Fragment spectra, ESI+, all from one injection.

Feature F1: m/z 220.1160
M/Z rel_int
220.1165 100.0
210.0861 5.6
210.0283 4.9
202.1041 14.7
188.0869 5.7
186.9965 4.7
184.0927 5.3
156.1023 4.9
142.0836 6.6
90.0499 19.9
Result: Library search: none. Formula: undetermined. Mass differences fit H2O to 202.1041. RT = 0.8 min

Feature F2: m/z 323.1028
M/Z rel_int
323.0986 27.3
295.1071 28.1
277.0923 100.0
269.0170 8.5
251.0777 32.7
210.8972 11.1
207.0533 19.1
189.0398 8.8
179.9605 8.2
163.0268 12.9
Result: Ion formula probably C18H15N2O4+. A better scan would help confirm this. Some main peaks are unassigned, so the spectrum may be mixed. RT = 1.8 min

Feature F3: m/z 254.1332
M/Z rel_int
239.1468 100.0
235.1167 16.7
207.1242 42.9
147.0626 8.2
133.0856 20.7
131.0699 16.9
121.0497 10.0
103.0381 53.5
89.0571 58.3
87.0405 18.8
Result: Probably not a sample metabolite as such: magnesium adduct ion, MgC8H21N3O3Na+. RT = 1.8 min

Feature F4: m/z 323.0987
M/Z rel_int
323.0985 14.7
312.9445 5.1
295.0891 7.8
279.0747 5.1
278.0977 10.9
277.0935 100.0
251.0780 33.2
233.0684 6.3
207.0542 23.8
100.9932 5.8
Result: Reads as metal adduct ion. RT = 1.8 min

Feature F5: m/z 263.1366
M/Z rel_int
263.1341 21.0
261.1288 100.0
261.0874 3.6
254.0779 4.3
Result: Ion formula probably C12H20N2NaO3+. This ion alone may not settle the call. RT = 1.8 min

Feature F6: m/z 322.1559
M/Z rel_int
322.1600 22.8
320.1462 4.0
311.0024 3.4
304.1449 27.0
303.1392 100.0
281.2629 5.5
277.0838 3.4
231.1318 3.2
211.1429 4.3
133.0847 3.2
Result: Ion formula probably C19H20N3O2+. A better scan would help confirm this. RT = 2.0 min

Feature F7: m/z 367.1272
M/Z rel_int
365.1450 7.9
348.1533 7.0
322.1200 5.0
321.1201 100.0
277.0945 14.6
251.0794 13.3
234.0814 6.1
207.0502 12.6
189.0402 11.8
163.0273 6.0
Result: Ion formula probably C20H19N2O5+. A better scan would help confirm this. RT = 2.1 min

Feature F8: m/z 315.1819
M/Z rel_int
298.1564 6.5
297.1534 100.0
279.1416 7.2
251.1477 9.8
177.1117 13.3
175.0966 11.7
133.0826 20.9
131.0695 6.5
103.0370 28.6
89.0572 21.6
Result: Probably not a sample metabolite as such: magnesium adduct ion, MgC15H31O3S+. RT = 2.2 min

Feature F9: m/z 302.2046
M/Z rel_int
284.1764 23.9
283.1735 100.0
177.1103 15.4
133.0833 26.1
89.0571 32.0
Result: Probably not a sample metabolite as such: magnesium adduct ion, MgC16H31O2Na+. RT = 2.2 min

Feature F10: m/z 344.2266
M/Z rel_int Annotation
344.2288 5.8 C14H34NO8+ (precursor)
328.2027 15.9
327.1995 100.0 C14H31O8+ loss of NH3
283.1732 3.3
221.1367 3.7
177.1112 16.2
133.0841 35.0
89.0576 31.4
Result: Likely heptaethylene glycol, OCCOCCOCCOCCOCCOCCOCCO (C14H30O8, [M+NH4]+). Class: Organooxygen compounds. A better scan would help confirm this. RT = 2.3 min.
Structure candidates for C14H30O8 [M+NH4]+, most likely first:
- heptaethylene glycol, OCCOCCOCCOCCOCCOCCOCCO 0.89
- something else 0.11

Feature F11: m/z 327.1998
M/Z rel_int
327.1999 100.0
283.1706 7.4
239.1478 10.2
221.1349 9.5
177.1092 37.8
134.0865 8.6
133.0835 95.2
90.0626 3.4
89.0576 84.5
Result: Ion formula probably C14H31O8+. A better scan would help confirm this. Some main peaks are unassigned, so the spectrum may be mixed. RT = 2.3 min

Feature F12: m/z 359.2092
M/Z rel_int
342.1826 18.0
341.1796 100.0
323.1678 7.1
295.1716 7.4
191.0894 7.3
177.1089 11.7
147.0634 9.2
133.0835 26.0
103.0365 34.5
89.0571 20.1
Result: Probably not a sample metabolite as such: magnesium adduct ion, MgC17H35O4S+. RT = 2.4 min

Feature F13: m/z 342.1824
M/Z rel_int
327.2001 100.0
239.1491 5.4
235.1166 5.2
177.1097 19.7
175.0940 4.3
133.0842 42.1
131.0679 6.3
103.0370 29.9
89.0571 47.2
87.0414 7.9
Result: Probably not a sample metabolite as such: magnesium adduct ion, MgC18H28N3S+. RT = 2.4 min

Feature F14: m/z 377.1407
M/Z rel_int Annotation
377.1399 100.0 C14H26NaO10+ (precursor)
351.9377 1.8
320.1337 2.4
319.1341 21.2 C12H24NaO8+ loss of C2H2O2
284.1258 2.0
283.1980 1.9
277.0931 2.6
269.9256 1.8
235.0561 1.8
190.0524 1.8
Result: Ion formula probably C14H26NaO10+. A better scan would help confirm this. RT = 2.4 min

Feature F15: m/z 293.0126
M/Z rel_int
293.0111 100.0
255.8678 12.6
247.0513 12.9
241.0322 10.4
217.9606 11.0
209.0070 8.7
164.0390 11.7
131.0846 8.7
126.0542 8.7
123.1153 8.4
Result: Ion formula C9H10N4NaO2S2+; adduct and structure open. This ion alone may not settle the call. RT = 2.5 min

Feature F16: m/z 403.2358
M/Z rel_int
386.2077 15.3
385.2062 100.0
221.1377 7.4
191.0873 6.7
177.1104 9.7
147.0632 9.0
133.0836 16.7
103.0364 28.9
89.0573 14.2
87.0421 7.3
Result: Probably not a sample metabolite as such: magnesium adduct ion, MgC14H36N4O6Na+. RT = 2.5 min

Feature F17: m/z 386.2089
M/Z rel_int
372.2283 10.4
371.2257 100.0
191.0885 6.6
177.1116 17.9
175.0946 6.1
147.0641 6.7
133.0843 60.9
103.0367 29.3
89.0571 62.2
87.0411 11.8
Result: Probably not a sample metabolite as such: magnesium adduct ion, MgC13H34N2O9+. RT = 2.5 min

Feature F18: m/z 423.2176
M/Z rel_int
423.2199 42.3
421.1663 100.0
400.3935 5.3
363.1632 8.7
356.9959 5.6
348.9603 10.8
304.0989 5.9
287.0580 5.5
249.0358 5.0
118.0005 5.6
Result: Ion formula probably C26H32ClN2O+. A better scan would help confirm this. Some main peaks are unassigned, so the spectrum may be mixed. RT = 2.6 min

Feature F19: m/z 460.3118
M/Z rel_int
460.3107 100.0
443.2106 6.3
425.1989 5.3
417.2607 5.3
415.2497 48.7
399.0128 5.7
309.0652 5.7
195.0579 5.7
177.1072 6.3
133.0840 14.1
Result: Ion formula probably C20H46NO10+. A better scan would help confirm this. RT = 2.6 min

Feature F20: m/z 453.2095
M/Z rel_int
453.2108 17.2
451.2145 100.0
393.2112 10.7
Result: Ion formula C18H38KO10+; adduct and structure open. This ion alone may not settle the call. Some main peaks are unassigned, so the spectrum may be mixed. RT = 2.6 min

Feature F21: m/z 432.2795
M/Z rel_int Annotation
432.2796 39.6 C18H42NO10+ (precursor)
416.2562 16.9
415.2523 100.0 C18H39O10+ loss of NH3
221.1363 5.9
177.1101 15.1
133.0836 28.2
89.0577 21.1
Result: [M+NH4]+ of C18H38O10; best candidate, uncertain: Nonaethylene glycol, OCCOCCOCCOCCOCCOCCOCCOCCOCCO. This ion alone may not settle the call. RT = 2.6 min

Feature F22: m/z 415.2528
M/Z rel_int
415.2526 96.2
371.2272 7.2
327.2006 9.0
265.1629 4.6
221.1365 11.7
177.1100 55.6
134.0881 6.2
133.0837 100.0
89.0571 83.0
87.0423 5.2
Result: Ion formula C18H39O10+; adduct and structure open. A better scan would help confirm this. Some main peaks are unassigned, so the spectrum may be mixed. RT = 2.6 min

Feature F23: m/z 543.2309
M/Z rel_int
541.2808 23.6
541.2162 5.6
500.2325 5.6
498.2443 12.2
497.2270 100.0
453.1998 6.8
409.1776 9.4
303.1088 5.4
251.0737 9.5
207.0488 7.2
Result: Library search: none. Tentative formulas, best first: C26H36N2NaO9+ (68% of fragment height). Mass differences fit CH2O2 to 497.2270. RT = 2.7 min

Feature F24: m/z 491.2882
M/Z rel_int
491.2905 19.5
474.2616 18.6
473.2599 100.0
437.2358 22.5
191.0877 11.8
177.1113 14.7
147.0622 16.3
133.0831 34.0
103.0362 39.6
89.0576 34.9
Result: Ion formula probably C28H44O5P+. This spectrum alone may not be enough to confirm it. Some main peaks are unassigned, so the spectrum may be mixed. RT = 2.7 min

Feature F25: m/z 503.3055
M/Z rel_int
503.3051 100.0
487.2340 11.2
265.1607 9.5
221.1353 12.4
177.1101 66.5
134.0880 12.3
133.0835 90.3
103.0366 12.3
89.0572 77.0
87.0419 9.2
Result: Ion formula C22H47O12+; adduct and structure open. A better scan would help confirm this. Some main peaks are unassigned, so the spectrum may be mixed. RT = 2.8 min

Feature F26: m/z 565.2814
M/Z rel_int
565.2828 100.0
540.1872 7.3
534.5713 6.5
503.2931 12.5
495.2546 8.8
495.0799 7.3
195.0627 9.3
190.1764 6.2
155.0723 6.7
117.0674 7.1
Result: Ion formula probably C24H46NaO13+. This ion alone may not settle the call. RT = 2.8 min

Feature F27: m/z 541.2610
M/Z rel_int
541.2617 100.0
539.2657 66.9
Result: Ion formula probably C22H46KO12+. This ion alone may not settle the call. RT = 2.8 min

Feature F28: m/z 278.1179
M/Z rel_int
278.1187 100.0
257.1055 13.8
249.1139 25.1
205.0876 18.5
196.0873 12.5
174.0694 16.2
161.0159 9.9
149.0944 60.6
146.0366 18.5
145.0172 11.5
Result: Ion formula C18H16NO2+; adduct and structure open. A better scan would help confirm this. RT = 2.8 min

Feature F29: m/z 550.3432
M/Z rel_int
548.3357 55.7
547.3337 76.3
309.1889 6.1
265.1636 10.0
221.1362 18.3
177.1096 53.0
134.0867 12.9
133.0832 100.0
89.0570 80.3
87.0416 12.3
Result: Ion formula C23H52NO13+; adduct and structure open. A better scan would help confirm this. Some main peaks are unassigned, so the spectrum may be mixed. RT = 2.9 min

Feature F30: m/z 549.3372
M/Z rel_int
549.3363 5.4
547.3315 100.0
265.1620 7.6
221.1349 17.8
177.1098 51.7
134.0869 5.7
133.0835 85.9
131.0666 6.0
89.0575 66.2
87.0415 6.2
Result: Ion formula probably C24H51O13+. What was isolated is the M+2 isotope of that ion. RT = 2.9 min

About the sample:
Source: Homo sapiens
Acquired on: maXis
Study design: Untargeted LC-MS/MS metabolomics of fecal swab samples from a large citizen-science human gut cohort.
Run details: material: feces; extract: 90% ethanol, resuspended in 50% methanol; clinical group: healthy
Title: AmericanGut3K dataset
